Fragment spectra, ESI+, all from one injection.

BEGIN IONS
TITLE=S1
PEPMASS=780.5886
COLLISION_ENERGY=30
91.0544 16 C7H7+
95.0853 14 C7H11+
146.9810 35
184.0731 92 C5H15NO4P+
353.3057 24
354.3079 28
355.3130 15
597.4845 19 C32H70O7P+
638.5234 22
639.5254 100
END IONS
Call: Tentative composition C45H83NO7P+. The spectrum may be mixed. Elutes at 11.8 min.

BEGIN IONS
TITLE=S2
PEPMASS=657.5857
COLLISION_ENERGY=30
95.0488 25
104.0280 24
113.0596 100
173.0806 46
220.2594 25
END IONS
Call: Tentative composition C39H78NO6+. What was isolated is the M+1 isotope of that ion. Confidence 0.75. Elutes at 11.8 min.

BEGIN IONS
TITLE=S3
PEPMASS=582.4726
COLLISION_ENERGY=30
123.1170 20 C9H15+
136.0791 6
167.2062 7
311.2954 16
368.3526 100 C23H46NO2+
582.4728 29 precursor
END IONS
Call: Tentative composition C34H64NO6+. Confidence 0.83. Elutes at 11.9 min.

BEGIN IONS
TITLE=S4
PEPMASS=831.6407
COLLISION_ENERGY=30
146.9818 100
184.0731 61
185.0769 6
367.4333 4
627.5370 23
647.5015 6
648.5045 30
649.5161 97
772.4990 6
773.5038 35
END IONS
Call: Tentative composition C46H90N2O8P+. What was isolated is the M+2 isotope of that ion. The spectrum may be mixed. Elutes at 11.9 min.

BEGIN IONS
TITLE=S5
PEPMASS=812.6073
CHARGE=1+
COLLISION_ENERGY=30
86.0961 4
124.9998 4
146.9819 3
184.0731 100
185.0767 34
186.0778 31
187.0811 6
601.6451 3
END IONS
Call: Lipid PC 38:4 (C46H84NO8P, [M+H]+); chains and positions are not fixed. What was isolated is the M+2 isotope of that ion. Confidence 0.91. Elutes at 12.0 min.

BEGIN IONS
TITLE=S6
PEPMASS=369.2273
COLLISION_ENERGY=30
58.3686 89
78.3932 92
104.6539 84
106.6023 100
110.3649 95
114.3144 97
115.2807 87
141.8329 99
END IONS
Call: Tentative composition C20H33O6+. This ion alone may not settle the call. Much of the strong signal is not assigned to this ion. Elutes at 12.0 min.

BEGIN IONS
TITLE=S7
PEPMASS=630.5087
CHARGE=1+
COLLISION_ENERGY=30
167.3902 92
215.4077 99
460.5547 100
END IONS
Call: Tentative composition C39H68NO5+. This scan alone may not settle the call. Much of the strong signal is not assigned to this ion. Elutes at 12.0 min.

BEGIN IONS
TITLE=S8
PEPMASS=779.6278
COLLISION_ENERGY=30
86.0968 3
184.0524 4
184.0731 100 C5H15NO4P+
216.1895 3
END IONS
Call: Tentative composition C42H88N2O8P+. Confidence 0.65. Elutes at 12.1 min.

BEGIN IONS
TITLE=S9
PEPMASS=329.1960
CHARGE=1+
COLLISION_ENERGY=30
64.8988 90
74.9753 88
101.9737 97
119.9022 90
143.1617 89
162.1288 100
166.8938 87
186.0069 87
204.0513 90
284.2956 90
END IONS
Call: Tentative composition C17H29O6+. This ion alone may not settle the call. Much of the strong signal is not assigned to this ion. Elutes at 12.1 min.

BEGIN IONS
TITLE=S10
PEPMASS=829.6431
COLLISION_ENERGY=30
131.3438 8
133.4190 8
149.8049 9
184.0733 100 C5H15NO4P+
265.9902 8
601.5191 20 C39H69O4+
END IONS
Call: Likely the lipid PC 38:3 (C46H86NO8P, [M+NH4]+). Confidence 0.72. Elutes at 12.1 min.

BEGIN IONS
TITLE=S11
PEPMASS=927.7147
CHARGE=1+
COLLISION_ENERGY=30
104.0028 9
116.8964 7
132.9204 7
134.0146 10
184.0728 100 C5H15NO4P+
300.0143 10
313.3421 8
END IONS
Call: A weak lead: PC 44:4;O, C52H96NO9P, [M+NH4]+. Confidence 0.69. Elutes at 12.1 min.

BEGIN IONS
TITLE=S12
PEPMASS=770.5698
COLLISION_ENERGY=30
95.4148 10
181.5237 9
184.0731 100 C5H15NO4P+
228.2967 10
233.0070 10
301.4995 13
601.5223 34 C42H67NO+•
END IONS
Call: Tentative composition C43H81NO8P+. Elutes at 12.1 min.

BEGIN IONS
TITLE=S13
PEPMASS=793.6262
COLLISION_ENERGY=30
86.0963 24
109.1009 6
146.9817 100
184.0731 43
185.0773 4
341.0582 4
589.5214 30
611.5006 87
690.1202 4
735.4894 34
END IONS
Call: Low-mass fragments fit 109.1009 C8H13+, 86.0963 C5H12N+. Formula: undetermined. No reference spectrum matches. Elutes at 12.2 min.

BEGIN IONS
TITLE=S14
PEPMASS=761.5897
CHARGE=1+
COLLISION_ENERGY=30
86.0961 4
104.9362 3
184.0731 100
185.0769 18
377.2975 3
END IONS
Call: Likely the lipid PC 34:1 (C42H82NO8P, [M+H]+). What was isolated is the M+1 isotope of that ion. Confidence 0.81. Elutes at 12.3 min.

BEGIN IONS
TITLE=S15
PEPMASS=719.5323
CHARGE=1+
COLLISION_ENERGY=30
184.0729 100 C5H15NO4P+
576.5145 24
577.5056 32 C32H70N2O4P+
578.5130 67 C36H68NO4+
END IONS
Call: Tentative composition C38H76N2O8P+. Confidence 0.61. The spectrum may be mixed. Elutes at 12.3 min.

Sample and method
Species: Caenorhabditis elegans
Acquired on: Thermo Orbitrap ID-X Tribrid
Time: day 1 adult
Method: positive mode lipidomics, C18
Genotype: wild type
Medium: NGM plates with OP50, 51 mM NaCl
Material: whole worms (day 1 adults)
This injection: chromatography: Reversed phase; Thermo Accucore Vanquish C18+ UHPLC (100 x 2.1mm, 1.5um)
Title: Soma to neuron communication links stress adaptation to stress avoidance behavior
